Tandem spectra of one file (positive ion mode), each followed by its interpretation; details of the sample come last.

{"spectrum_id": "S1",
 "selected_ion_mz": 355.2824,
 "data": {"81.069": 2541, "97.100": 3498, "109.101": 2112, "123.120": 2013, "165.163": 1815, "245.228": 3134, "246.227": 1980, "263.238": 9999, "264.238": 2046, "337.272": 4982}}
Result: Ion formula probably C21H39O4+. Observed at 5.8 min.

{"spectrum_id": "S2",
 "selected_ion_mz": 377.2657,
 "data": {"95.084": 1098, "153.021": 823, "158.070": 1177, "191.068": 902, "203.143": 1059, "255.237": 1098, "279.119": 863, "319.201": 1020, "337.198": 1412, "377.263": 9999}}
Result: Ion formula probably C21H38NaO4+. A better scan would help confirm this. Observed at 5.8 min.

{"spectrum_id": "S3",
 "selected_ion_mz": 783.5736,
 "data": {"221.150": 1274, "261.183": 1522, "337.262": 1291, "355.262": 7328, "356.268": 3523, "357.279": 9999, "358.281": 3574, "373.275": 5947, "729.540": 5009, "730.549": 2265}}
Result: C48H79O8+; most likely C48H78O8 as [M+H]+. No structure assigned. A better scan would help confirm this. Confidence 0.71. Observed at 5.9 min.
Chance of each structure for C48H78O8 [M+H]+: 0.31 CC(CCC(=O)O)C1CCC2C3C(O)CC4CC(OC(=O)CCC(C)C5CCC6C7C(O)CC8CC(O)CCC8(C)C7CC(O)C56C)CCC4(C)C3CCC12C; 0.08 CC(CCC(=O)OC1CCC2(C)C(C1)CC(O)C1C2CC(O)C2(C)C(C(C)CCC(=O)O)CCC12)C1CCC2C3CCC4CC(O)CCC4(C)C3CC(O)C12C; 0.05 CC(CCC(=O)OC1CCC2(C)C(C1)CC(O)C1C2CC(O)C2(C)C(C(C)CCC(=O)O)CCC12)C1CCC2C3C(O)CC4CC(O)CCC4(C)C3CCC12C; 0.56 none of these
Annotated peaks: m/z 261.183 C17H25O2+; m/z 355.262 C24H35O2+; m/z 357.279 C24H37O2+; m/z 373.275 C24H37O3+; m/z 729.540 C48H73O5+; m/z 730.549 C48H74O5+•

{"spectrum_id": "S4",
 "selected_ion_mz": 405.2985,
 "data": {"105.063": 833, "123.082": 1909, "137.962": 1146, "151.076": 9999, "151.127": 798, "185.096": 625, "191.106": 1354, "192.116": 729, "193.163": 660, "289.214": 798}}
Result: The ion is C25H41O4+. A better scan would help confirm this. Observed at 5.9 min.

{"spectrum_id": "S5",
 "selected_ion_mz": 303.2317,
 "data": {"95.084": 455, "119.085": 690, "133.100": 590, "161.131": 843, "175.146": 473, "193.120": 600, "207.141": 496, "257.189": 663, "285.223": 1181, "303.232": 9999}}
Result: The ion is C20H31O2+. A better scan would help confirm this. Observed at 6.0 min.

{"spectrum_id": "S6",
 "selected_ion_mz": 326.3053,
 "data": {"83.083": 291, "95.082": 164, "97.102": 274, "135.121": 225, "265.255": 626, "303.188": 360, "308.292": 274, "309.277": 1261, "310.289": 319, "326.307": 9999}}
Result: C20H40NO2+; most likely C20H39NO2 as [M+H]+. No structure assigned. Observed at 6.0 min.

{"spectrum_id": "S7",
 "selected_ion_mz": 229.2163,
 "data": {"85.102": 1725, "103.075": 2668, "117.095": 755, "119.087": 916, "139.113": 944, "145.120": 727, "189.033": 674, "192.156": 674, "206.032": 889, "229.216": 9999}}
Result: C14H29O2+; most likely C14H28O2 as [M+H]+. No structure assigned. Observed at 6.0 min.

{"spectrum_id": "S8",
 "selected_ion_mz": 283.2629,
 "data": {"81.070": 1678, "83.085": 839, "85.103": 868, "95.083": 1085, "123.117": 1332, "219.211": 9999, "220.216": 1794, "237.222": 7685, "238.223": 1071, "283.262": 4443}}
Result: C18H35O2+; most likely C18H34O2 as [M+H]+. No structure assigned. Likely class: Fatty Acyls. Confidence 0.83. Observed at 6.1 min.
Annotated peaks: m/z 81.070 C6H9+; m/z 83.085 C6H11+; m/z 123.117 C9H15+; m/z 219.211 C16H27+; m/z 237.222 C16H29O+; m/z 283.262 precursor

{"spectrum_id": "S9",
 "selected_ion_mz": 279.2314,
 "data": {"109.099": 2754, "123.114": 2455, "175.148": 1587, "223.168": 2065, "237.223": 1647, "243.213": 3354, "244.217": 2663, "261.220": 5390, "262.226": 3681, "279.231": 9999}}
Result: The ion is C18H31O2+. Observed at 6.1 min.

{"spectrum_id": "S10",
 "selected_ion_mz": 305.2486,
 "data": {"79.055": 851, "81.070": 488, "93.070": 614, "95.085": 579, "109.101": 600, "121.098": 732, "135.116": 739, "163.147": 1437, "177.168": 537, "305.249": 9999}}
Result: Small ions: 135.116 C10H15+, 109.101 C8H13+, 95.085 C7H11+, 93.070 C7H9+, 81.070 C6H9+. Formula: undetermined. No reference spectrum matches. Observed at 6.3 min.

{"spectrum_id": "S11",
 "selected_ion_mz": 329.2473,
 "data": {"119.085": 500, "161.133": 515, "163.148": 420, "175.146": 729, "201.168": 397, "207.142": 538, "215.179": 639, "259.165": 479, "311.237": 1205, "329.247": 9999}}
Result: Tentatively the lipid FA 22:6 (C22H32O2, [M+H]+). Observed at 6.3 min.

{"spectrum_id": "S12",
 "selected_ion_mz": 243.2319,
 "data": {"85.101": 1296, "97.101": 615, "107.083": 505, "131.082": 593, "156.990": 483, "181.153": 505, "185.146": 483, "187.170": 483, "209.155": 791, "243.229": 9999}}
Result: Small ions: 97.101 C7H13+, 85.101 C6H13+. Formula: undetermined. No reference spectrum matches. Observed at 6.3 min.

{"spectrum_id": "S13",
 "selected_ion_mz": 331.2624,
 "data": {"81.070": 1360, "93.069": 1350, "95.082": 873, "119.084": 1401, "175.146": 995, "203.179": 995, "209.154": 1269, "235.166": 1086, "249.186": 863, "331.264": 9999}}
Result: The ion is C22H35O2+. A better scan would help confirm this. Observed at 6.5 min.

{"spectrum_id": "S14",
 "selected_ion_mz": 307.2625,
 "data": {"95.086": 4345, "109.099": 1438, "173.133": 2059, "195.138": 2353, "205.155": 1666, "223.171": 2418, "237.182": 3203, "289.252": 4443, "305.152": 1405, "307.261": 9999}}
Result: Ion formula probably C20H35O2+. A better scan would help confirm this. Observed at 6.7 min.

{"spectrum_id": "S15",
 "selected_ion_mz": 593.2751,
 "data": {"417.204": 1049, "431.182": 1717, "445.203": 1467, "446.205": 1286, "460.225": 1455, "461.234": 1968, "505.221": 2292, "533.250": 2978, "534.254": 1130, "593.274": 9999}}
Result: Ion formula probably C35H37N4O5+. Likely class: Tetrapyrroles and derivatives. Confidence 0.79. Observed at 6.7 min.
Annotated peaks: m/z 431.182 C27H27O5+; m/z 445.203 C29H25N4O+; m/z 446.205 C26H28N3O4+; m/z 460.225 C32H30NO2+; m/z 461.234 C30H29N4O+; m/z 505.221 C31H29N4O3+; m/z 533.250 C33H33N4O3+; m/z 593.274 precursor

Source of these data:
Species: Homo sapiens
MS platform: maXis
Study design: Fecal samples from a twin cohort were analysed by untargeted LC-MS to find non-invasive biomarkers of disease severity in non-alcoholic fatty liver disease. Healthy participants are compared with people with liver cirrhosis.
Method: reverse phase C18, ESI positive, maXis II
Material: feces
Clinical group: liver cirrhosis
Extract: methanol-water (1:1)
Project: twin study
MassIVE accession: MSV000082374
